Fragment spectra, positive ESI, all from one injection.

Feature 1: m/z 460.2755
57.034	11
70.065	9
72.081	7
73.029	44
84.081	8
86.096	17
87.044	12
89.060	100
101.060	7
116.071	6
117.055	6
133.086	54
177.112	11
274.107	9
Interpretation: Ion C19H42NO11+, likely [M+NH4]+ of C19H38O11; structure open. It comes off at 2.8 min.
Peak formulas, by exact mass: 57.034 = C3H5O+; 73.029 = C3H5O2+; 87.044 = C4H7O2+; 89.060 = C4H9O2+; 101.060 = C5H9O2+; 117.055 = C5H9O3+; 133.086 = C6H13O3+; 177.112 = C8H17O4+
Ranked candidates for C19H38O11 [M+NH4]+: 15% O=C(O)CCOCCOCCOCCOCCOCCOCCOCCOCCO; 9% O=COCCOCCOCCOCCOCCOCCOCCOCCOCCO (in silico); 76% not listed

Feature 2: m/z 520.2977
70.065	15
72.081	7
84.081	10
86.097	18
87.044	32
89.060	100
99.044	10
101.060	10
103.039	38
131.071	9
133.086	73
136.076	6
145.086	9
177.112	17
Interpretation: Ion formula probably C21H46NO13+. This spectrum alone may not be enough to confirm it. It comes off at 2.5 min.
Peak formulas, by exact mass: 87.044 = C4H7O2+; 89.060 = C4H9O2+; 99.044 = C5H7O2+; 101.060 = C5H9O2+; 103.039 = C4H7O3+; 131.071 = C6H11O3+; 133.086 = C6H13O3+; 145.086 = C7H13O3+; 177.112 = C8H17O4+

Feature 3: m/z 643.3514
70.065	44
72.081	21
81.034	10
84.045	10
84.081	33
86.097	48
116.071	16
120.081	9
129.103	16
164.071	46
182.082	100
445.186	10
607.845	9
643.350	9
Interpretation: By mass alone: 129.103 C6H13N2O+, 120.081 C8H10N+, 116.071 C5H10NO2+, 86.097 C5H12N+, 84.081 C5H10N+, 84.045 C4H6NO+, 81.034 C5H5O+, 72.081 C4H10N+, 70.065 C4H8N+. Possible markers: 86.097 (leucine or isoleucine immonium), 84.081 (lysine or pipecolate immonium), 70.065 (proline immonium). It comes off at 2.7 min.

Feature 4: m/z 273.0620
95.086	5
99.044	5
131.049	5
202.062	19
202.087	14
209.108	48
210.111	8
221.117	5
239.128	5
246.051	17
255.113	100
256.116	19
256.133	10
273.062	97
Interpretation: Neutral losses: HCN to 246.051. By mass alone: 99.044 C5H7O2+. It comes off at 2.4 min.

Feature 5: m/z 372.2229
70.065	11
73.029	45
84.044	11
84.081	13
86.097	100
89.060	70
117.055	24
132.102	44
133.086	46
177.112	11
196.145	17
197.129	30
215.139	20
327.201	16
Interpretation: Ion formula probably C15H34NO9+. It comes off at 2.6 min.
Peak formulas, by exact mass: 73.029 = C3H5O2+; 89.060 = C4H9O2+; 117.055 = C5H9O3+; 133.086 = C6H13O3+; 177.112 = C8H17O4+; 327.201 = C14H31O8+

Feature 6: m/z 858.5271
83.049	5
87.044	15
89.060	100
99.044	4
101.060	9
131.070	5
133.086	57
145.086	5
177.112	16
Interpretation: Ion formula probably C37H80NO20+. It comes off at 2.9 min.
Peak formulas, by exact mass: 83.049 = C5H7O+; 87.044 = C4H7O2+; 89.060 = C4H9O2+; 99.044 = C5H7O2+; 101.060 = C5H9O2+; 131.070 = C6H11O3+; 133.086 = C6H13O3+; 145.086 = C7H13O3+; 177.112 = C8H17O4+

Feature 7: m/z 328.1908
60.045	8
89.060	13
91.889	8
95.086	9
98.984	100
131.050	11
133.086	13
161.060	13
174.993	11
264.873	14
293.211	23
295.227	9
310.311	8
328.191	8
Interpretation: The ion is C20H26NO3+. A better scan would help confirm this. Some main peaks are unassigned, so the spectrum may be mixed. It comes off at 5.3 min.

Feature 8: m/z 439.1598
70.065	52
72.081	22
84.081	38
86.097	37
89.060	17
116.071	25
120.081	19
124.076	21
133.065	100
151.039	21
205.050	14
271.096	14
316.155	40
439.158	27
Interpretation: By mass alone: 124.076 C7H10NO+, 120.081 C8H10N+, 116.071 C5H10NO2+, 89.060 C4H9O2+, 86.097 C5H12N+, 84.081 C5H10N+, 72.081 C4H10N+, 70.065 C4H8N+. Possible markers: 120.081 (phenylalanine immonium), 89.060 (polyethylene glycol unit), 86.097 (leucine or isoleucine immonium). It comes off at 2.6 min.

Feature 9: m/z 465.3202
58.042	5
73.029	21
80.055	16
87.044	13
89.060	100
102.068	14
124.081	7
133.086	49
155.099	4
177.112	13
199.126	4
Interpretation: Tentative formulas, best first: C27H45O6+ (79% of fragment height). By mass alone: 133.086 C6H13O3+, 89.060 C4H9O2+, 87.044 C4H7O2+, 73.029 C3H5O2+. Possible markers: 133.086 (polyethylene glycol unit), 89.060 (polyethylene glycol unit). It comes off at 3.0 min.

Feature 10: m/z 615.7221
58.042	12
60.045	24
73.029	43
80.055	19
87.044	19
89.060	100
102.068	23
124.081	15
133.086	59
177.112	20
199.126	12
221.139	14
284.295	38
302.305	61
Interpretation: By mass alone: 133.086 C6H13O3+, 89.060 C4H9O2+, 87.044 C4H7O2+, 73.029 C3H5O2+, 60.045 C2H6NO+. Possible markers: 133.086 (polyethylene glycol unit), 89.060 (polyethylene glycol unit). It comes off at 5.1 min.

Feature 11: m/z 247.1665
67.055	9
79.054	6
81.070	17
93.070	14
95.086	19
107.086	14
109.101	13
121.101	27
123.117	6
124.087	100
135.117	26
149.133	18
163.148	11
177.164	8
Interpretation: Ion formula probably C12H19N6+. Another ion of the same compound would help confirm this. It comes off at 5.9 min.
Peak formulas, by exact mass: 67.055 = C5H7+; 79.054 = C6H7+; 81.070 = C6H9+; 93.070 = C7H9+; 95.086 = C7H11+; 107.086 = C8H11+; 109.101 = C8H13+; 124.087 = C6H10N3+

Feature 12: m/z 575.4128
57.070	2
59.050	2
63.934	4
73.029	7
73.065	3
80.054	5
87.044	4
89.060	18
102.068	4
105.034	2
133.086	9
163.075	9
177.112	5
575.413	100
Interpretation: Tentatively CCCCCCCCCCCCCOCCOCCOCCOCCOCCOCCOCCOCCO or a related isomer (C29H60O9, [M+Na]+). Another ion of the same compound would help confirm this. It comes off at 6.0 min.
Peak formulas, by exact mass: 57.070 = C4H9+; 59.050 = C3H7O+; 73.029 = C3H5O2+; 73.065 = C4H9O+; 87.044 = C4H7O2+; 89.060 = C4H9O2+; 105.034 = C7H5O+; 133.086 = C6H13O3+; 163.075 = C10H11O2+; 177.112 = C8H17O4+; 575.413 = C29H60NaO9+ precursor

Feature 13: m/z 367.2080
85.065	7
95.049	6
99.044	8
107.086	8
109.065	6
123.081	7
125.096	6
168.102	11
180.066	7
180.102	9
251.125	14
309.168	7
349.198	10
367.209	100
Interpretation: Neutral losses: H2O to 349.198. By mass alone: 125.096 C8H13O+, 123.081 C8H11O+, 109.065 C7H9O+, 107.086 C8H11+, 99.044 C5H7O2+, 95.049 C6H7O+, 85.065 C5H9O+. It comes off at 3.1 min.

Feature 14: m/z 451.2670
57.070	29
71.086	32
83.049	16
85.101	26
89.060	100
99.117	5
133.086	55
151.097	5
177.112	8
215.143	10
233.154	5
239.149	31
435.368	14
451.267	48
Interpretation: Ion formula probably C23H40NaO7+. Another ion of the same compound would help confirm this. It comes off at 6.5 min.
Peak formulas, by exact mass: 57.070 = C4H9+; 71.086 = C5H11+; 83.049 = C5H7O+; 85.101 = C6H13+; 89.060 = C4H9O2+; 99.117 = C7H15+; 133.086 = C6H13O3+; 151.097 = C6H15O4+; 177.112 = C8H17O4+; 215.143 = C15H19O+; 233.154 = C15H21O2+; 239.149 = C10H23O6+; 451.267 = C23H40NaO7+ precursor

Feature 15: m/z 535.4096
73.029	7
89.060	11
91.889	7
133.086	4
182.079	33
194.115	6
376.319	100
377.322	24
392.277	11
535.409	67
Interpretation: By mass alone: 89.060 C4H9O2+, 73.029 C3H5O2+. It comes off at 6.6 min.

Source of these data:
Organism: Homo sapiens
Instrument: Q Exactive
Study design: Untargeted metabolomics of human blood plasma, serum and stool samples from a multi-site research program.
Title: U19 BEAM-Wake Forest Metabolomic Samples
